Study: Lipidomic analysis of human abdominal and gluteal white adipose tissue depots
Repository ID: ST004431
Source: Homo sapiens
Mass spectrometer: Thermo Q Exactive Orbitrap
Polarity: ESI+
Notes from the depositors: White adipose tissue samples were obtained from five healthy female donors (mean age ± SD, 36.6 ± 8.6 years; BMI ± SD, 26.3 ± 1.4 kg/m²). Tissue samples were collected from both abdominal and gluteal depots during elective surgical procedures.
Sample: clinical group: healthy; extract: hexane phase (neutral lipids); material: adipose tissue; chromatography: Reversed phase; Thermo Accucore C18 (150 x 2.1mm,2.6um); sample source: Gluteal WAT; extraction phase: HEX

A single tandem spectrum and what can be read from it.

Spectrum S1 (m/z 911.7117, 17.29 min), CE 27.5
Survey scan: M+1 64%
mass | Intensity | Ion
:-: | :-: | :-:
911.700 | 63 | 
795.648 | 24 | C53H88KO2+
657.533 | 16 | 
641.511 | 14 | 
629.509 | 38 | 
628.499 | 14 | 
602.523 | 15 | C41H71K+•
336.259 | 16 | 
335.256 | 23 | 
321.241 | 19 | 
164.921 | 100 | 
135.117 | 23 | 
121.102 | 23 | 
109.102 | 23 | C8H13+
107.086 | 14 | C8H11+
97.102 | 20 | C7H13+
96.963 | 27 | 
95.086 | 42 | C7H11+
83.086 | 29 | C6H11+
81.071 | 37 | C6H9+
69.071 | 22 | C5H9+
67.055 | 25 | C5H7+
Annotation?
Composition C55H100KO7+; not identified further. Class: Glycerolipids. Another ion of the same compound would help confirm this.
